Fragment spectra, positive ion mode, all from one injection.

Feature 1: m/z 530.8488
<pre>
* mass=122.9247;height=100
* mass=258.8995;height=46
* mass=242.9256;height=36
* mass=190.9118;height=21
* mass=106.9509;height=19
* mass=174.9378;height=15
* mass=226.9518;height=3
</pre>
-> Reads as inorganic or metal-containing ion. Confidence 0.80. Retention 1.8 min.

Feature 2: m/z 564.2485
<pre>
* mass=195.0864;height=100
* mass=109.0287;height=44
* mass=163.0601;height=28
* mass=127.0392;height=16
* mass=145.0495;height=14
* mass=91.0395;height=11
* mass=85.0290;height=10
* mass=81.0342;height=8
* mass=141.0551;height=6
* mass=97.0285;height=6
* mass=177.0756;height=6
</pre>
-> Candidate ion formulas, none certain: C25H42NO11S+ (89% of fragment height). Low-mass fragments fit 163.0601 C6H11O5+, 145.0495 C6H9O4+, 141.0551 C7H9O3+, 127.0392 C6H7O3+, 109.0287 C6H5O2+, 97.0285 C5H5O2+, 91.0395 C3H7O3+, 85.0290 C4H5O2+. Retention 1.8 min.

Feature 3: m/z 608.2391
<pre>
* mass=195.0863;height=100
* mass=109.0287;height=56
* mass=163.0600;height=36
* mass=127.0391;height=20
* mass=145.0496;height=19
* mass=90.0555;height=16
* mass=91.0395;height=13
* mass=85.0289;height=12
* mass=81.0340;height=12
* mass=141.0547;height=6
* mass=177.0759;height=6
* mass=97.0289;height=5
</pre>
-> Candidate ion formulas, none certain: C35H34N3O7+ (94% of fragment height). Low-mass fragments fit 163.0600 C6H11O5+, 145.0496 C6H9O4+, 141.0547 C7H9O3+, 127.0391 C6H7O3+, 109.0287 C6H5O2+, 97.0289 C5H5O2+, 91.0395 C3H7O3+, 90.0555 C3H8NO2+, 85.0289 C4H5O2+, 81.0340 C5H5O+. Retention 1.8 min.

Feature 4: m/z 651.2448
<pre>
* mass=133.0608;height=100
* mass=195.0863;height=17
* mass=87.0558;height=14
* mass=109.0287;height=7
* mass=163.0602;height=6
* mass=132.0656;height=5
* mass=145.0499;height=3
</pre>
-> Candidate ion formulas, none certain: C23H43N2O19+ (97% of fragment height). Low-mass fragments fit 163.0602 C6H11O5+, 109.0287 C6H5O2+, 87.0558 C3H7N2O+. Retention 1.8 min.

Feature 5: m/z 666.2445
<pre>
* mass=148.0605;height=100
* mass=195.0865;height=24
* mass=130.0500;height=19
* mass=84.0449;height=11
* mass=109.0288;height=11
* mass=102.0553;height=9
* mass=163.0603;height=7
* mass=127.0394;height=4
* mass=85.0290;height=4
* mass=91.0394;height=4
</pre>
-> Candidate ion formulas, none certain: C24H44NO20+ (97% of fragment height). Assuming C24H44NO20+: assigned ions: 195.0865 C7H15O6+, 163.0603 C6H11O5+, 148.0605 C5H10NO4+, 130.0500 C5H8NO3+, 109.0288 C6H5O2+, 102.0553 C4H8NO2+, 84.0449 C4H6NO+. Retention 1.9 min.

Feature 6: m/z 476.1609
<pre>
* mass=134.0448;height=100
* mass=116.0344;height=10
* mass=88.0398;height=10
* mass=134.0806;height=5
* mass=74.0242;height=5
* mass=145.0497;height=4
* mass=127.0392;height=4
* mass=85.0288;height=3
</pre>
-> Candidate ion formulas, none certain: C29H22N3O4+ (89% of fragment height). Low-mass fragments fit 116.0344 C4H6NO3+, 88.0398 C3H6NO2+. Retention 1.9 min.

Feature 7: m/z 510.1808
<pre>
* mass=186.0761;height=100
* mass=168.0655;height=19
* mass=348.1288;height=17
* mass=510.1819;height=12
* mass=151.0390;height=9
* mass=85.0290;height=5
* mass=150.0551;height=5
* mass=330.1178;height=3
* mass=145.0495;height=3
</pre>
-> Ion C20H32NO14+, likely [M+H]+ of C20H31NO14; structure open. Confidence 0.74. Retention 2.0 min.
Peak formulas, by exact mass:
- m/z 85.0290 C4H5O2+
- m/z 150.0551 C8H8NO2+
- m/z 151.0390 C8H7O3+
- m/z 168.0655 C8H10NO3+
- m/z 186.0761 C8H12NO4+
- m/z 348.1288 C14H22NO9+
- m/z 510.1819 C20H32NO14+ (precursor)

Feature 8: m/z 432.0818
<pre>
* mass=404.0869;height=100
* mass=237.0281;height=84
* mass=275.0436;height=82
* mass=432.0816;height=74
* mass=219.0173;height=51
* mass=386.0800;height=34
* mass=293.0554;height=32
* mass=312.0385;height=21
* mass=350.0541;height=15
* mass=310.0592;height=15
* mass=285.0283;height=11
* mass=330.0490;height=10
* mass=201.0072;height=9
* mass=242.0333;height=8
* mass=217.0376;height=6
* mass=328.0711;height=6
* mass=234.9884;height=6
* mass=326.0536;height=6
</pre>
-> Losses from the precursor: CO to 404.0869. Retention 2.0 min.

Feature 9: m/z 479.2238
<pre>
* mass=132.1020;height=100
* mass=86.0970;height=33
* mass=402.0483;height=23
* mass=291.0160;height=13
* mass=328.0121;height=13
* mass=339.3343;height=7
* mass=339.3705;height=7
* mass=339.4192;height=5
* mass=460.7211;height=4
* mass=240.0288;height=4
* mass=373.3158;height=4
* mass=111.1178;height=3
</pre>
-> Candidate ion formulas, none certain: C20H35N2O11+ (41% of fragment height). Low-mass fragments fit 132.1020 C6H14NO2+, 86.0970 C5H12N+. Retention 2.0 min.

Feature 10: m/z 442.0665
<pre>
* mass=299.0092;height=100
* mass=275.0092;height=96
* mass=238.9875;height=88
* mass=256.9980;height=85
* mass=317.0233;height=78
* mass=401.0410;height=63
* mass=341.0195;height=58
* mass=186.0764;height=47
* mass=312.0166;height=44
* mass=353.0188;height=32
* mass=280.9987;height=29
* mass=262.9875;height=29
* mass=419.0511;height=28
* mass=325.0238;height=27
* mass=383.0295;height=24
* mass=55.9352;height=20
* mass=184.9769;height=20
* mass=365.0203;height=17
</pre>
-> Candidate ion formulas, none certain: C20H18ClNNaO7+ (92% of fragment height). Losses from the precursor: C8H13NO5 to 238.9875. Retention 2.2 min.

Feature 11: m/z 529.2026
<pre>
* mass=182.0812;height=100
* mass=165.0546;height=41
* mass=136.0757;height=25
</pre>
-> Candidate ion formulas, none certain: C23H33N2O12+ (100% of fragment height). Assuming C23H33N2O12+: fragment formulas: 182.0812 C9H12NO3+, 165.0546 C9H9O3+, 136.0757 C8H10NO+. Retention 2.2 min.

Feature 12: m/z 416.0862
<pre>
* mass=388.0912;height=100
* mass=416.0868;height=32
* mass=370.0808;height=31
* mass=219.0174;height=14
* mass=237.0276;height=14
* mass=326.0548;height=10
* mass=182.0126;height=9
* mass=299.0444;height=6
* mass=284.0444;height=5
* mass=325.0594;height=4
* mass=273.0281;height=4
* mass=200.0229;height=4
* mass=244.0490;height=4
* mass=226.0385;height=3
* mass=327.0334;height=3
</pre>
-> Losses from the precursor: CO to 388.0912, CH2O2 to 370.0808. Retention 2.3 min.

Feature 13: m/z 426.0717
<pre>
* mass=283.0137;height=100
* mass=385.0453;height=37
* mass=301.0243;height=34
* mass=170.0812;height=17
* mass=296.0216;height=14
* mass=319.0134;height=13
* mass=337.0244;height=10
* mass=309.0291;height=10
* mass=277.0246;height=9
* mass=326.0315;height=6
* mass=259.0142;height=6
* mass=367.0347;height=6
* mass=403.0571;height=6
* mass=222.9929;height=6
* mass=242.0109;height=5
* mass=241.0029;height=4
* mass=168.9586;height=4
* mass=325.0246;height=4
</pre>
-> Probably not a sample metabolite as such: iron adduct ion, FeC16H22N2O8+. Confidence 0.57. Retention 2.3 min.

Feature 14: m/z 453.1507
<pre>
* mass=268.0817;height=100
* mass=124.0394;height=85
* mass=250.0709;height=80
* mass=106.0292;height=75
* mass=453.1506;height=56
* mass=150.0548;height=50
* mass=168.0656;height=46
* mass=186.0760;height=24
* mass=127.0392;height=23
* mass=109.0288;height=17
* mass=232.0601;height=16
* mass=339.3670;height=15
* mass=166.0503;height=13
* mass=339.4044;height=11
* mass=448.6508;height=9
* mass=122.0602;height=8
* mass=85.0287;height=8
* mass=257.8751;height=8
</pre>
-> Candidate ion formulas, none certain: C20H25N2O10+ (82% of fragment height). If right, neutral C20H24N2O10, [M+H]+. Assuming C20H25N2O10+: fragment formulas: 268.0817 C12H14NO6+, 250.0709 C12H12NO5+, 232.0601 C12H10NO4+, 186.0760 C8H12NO4+, 168.0656 C8H10NO3+, 166.0503 C8H8NO3+, 150.0548 C8H8NO2+, 127.0392 C6H7O3+, 124.0394 C6H6NO2+, 122.0602 C7H8NO+, 109.0288 C6H5O2+, 106.0292 C6H4NO+, 85.0287 C4H5O2+. Losses from the precursor: C8H13NO5 to 250.0709. Retention 2.7 min.

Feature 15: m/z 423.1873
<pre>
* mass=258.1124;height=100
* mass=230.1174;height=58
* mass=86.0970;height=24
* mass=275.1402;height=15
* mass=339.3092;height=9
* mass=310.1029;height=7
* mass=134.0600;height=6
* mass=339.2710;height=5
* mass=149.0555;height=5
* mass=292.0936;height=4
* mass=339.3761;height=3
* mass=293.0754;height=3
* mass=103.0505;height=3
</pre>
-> Candidate ion formulas, none certain: C19H27N4O7+ (70% of fragment height). Low-mass fragments fit 86.0970 C5H12N+. Retention 3.0 min.

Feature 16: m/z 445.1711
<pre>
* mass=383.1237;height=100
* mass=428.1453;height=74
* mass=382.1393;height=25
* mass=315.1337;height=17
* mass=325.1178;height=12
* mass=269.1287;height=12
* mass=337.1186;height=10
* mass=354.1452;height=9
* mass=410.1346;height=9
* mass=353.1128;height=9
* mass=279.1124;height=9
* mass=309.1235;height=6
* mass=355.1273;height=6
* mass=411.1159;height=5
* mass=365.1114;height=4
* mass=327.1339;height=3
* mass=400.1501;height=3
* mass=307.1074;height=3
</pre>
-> Ion formula probably C21H25N4O7+. Confidence 0.81. Retention 3.2 min.
Peak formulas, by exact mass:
- m/z 269.1287 C16H17N2O2+
- m/z 279.1124 C17H15N2O2+
- m/z 309.1235 C18H17N2O3+
- m/z 315.1337 C17H19N2O4+
- m/z 325.1178 C18H17N2O4+
- m/z 337.1186 C19H17N2O4+
- m/z 353.1128 C19H17N2O5+ (C2H8N2O2 lost)
- m/z 354.1452 C19H20N3O4+ (C2H5NO3 lost)
- m/z 382.1393 C20H20N3O5+ (CH5NO2 lost)
- m/z 383.1237 C20H19N2O6+ (CH6N2O lost)
- m/z 410.1346 C21H20N3O6+ (H2O + NH3 lost)
- m/z 428.1453 C21H22N3O7+ (NH3 lost)

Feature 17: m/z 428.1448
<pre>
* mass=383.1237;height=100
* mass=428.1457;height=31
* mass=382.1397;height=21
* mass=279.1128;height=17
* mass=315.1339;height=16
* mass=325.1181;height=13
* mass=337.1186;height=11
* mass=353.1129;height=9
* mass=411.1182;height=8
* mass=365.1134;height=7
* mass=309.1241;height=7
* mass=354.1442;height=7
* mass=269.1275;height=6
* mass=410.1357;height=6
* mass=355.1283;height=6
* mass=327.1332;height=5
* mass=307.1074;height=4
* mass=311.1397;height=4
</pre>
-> Ion C21H22N3O7+, likely [M+H]+ of C21H21N3O7; structure open. Confidence 0.86. Retention 3.2 min.
Candidates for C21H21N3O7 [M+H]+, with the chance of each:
- NC1Cc2ccc(O)c(c2)Oc2ccc(cc2)CC(C(=O)O)NC(=O)C(C=O)NC1=O (in silico): 9%
- NC1Cc2ccc(O)c(c2)Oc2cccc(c2)CC(C(=O)O)NC(=O)C(C=O)NC1=O (in silico): 3%
- not listed: 88%
Peak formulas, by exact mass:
- m/z 279.1128 C17H15N2O2+
- m/z 307.1074 C18H15N2O3+
- m/z 309.1241 C18H17N2O3+
- m/z 311.1397 C18H19N2O3+
- m/z 315.1339 C17H19N2O4+
- m/z 325.1181 C18H17N2O4+
- m/z 327.1332 C18H19N2O4+
- m/z 337.1186 C19H17N2O4+ (C2H5NO3 lost)
- m/z 353.1129 C19H17N2O5+ (C2H5NO2 lost)
- m/z 354.1442 C19H20N3O4+ (C2H2O3 lost)
- m/z 355.1283 C19H19N2O5+ (C2H3NO2 lost)
- m/z 365.1134 C20H17N2O5+ (CH5NO2 lost)
- m/z 382.1397 C20H20N3O5+ (CH2O2 lost)
- m/z 383.1237 C20H19N2O6+ (CH3NO lost)
- m/z 410.1357 C21H20N3O6+ (H2O lost)
- m/z 411.1182 C21H19N2O7+ (NH3 lost)
- m/z 428.1457 C21H22N3O7+ (precursor)

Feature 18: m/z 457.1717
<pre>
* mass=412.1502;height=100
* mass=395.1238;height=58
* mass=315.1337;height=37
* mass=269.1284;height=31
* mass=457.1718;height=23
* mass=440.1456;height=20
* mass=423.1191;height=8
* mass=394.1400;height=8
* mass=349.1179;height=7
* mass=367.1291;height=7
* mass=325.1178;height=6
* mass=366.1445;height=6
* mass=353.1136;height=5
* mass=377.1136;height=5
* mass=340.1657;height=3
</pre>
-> Tentatively NC(=O)CC1NC(=O)C(N)Cc2ccc(O)c(c2)Oc2ccc(cc2)CC(C(=O)O)NC1=O or a related isomer (C22H24N4O7, [M+H]+). Likely class: Carboxylic acids and derivatives. Confidence 0.52. Retention 3.2 min.
Candidates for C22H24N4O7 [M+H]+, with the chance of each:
- NC(=O)CC1NC(=O)C(N)Cc2ccc(O)c(c2)Oc2ccc(cc2)CC(C(=O)O)NC1=O: 34%
- NC(=O)CC1NC(=O)C(N)Cc2ccc(O)c(c2)Oc2cccc(c2)CC(C(=O)O)NC1=O: 27%
- not listed: 39%
Peak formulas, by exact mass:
- m/z 269.1284 C16H17N2O2+
- m/z 315.1337 C17H19N2O4+
- m/z 325.1178 C18H17N2O4+
- m/z 349.1179 C20H17N2O4+
- m/z 353.1136 C19H17N2O5+
- m/z 366.1445 C20H20N3O4+ (C2H5NO3 lost)
- m/z 367.1291 C20H19N2O5+ (C2H6N2O2 lost)
- m/z 377.1136 C21H17N2O5+ (CH8N2O2 lost)
- m/z 394.1400 C21H20N3O5+ (CH5NO2 lost)
- m/z 395.1238 C21H19N2O6+ (CH6N2O lost)
- m/z 412.1502 C21H22N3O6+ (CH3NO lost)
- m/z 440.1456 C22H22N3O7+ (NH3 lost)
- m/z 457.1718 C22H25N4O7+ (precursor)

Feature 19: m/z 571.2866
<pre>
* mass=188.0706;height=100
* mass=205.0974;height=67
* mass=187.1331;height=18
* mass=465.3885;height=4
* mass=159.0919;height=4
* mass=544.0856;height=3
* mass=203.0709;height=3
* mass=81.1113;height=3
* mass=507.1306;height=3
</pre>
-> Candidate ion formulas, none certain: C27H43N2O11+ (78% of fragment height). Assuming C27H43N2O11+: assigned ions: 205.0974 C11H13N2O2+, 188.0706 C11H10NO2+, 187.1331 C10H19O3+. Retention 3.3 min.

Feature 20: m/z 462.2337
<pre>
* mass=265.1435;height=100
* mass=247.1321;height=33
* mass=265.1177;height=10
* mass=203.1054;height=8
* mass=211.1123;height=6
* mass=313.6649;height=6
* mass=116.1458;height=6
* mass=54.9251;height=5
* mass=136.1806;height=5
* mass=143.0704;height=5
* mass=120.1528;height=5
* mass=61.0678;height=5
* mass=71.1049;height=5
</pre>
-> Ion C21H36NO10+, likely [M+NH4]+ of C21H32O10; structure open. Confidence 0.83. Retention 3.4 min.
Peak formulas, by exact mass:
- m/z 143.0704 C7H11O3+
- m/z 211.1123 C15H15O+
- m/z 265.1435 C15H21O4+

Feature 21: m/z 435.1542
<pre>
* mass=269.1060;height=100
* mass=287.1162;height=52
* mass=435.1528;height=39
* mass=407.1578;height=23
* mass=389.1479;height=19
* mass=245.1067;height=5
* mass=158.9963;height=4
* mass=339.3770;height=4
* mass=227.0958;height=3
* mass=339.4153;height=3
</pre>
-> Reads as metal adduct ion. Confidence 0.74. Retention 3.6 min.

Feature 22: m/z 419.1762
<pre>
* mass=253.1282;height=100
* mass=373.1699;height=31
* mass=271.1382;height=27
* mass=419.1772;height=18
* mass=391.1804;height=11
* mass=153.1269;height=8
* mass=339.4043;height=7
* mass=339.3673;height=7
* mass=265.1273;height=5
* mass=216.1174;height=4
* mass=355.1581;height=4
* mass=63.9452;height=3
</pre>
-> Candidate ion formulas, none certain: C15H31O13+ (60% of fragment height). If right, neutral C15H30O13, [M+H]+. Assuming C15H31O13+: fragment formulas: 391.1804 C14H31O12+, 373.1699 C14H29O11+, 271.1382 C10H23O8+, 253.1282 C10H21O7+, 153.1269 C10H17O+. Losses from the precursor: CH2O2 to 373.1699. Retention 3.6 min.

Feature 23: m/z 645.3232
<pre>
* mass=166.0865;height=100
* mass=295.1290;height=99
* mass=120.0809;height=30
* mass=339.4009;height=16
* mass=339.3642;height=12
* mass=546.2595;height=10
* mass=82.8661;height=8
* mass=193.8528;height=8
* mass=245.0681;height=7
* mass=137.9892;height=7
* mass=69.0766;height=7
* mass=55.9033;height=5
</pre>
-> Candidate ion formulas, none certain: C30H49N2O13+ (60% of fragment height). Low-mass fragments fit 166.0865 C9H12NO2+, 120.0809 C8H10N+. Retention 3.6 min.

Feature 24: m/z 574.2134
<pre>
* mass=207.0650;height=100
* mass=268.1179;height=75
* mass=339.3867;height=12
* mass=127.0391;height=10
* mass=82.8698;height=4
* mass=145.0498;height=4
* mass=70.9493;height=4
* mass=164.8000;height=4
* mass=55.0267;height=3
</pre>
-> Ion formula probably C25H36NO14+. Confidence 0.87. Retention 3.6 min.
Peak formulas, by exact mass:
- m/z 127.0391 C6H7O3+
- m/z 207.0650 C11H11O4+
- m/z 268.1179 C13H18NO5+

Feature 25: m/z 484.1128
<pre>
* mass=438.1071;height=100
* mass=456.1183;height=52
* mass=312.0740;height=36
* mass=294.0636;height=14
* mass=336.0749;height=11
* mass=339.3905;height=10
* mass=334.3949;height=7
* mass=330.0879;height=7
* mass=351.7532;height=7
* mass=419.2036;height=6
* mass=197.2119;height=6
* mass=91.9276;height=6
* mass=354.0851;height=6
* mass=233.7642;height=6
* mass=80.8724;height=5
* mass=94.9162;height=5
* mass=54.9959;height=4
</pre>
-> Losses from the precursor: CO to 456.1183, CH2O2 to 438.1071. Retention 3.7 min.

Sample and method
Organism or sample type: Bauhinia tomentosa
Acquired on: Orbitrap Fusion
Preparation in this study: Methanolic extracts of plant tissue analysed on an Orbitrap Fusion mass spectrometer.
Study design: Methanolic extracts of three plant species known to produce the moroidin peptide were analysed by mass spectrometry. The design compares different species and tissues rather than treatments.
Method: Orbitrap Fusion
Extract: methanol
Material: seed
Project: Moroidin producing plant extracts
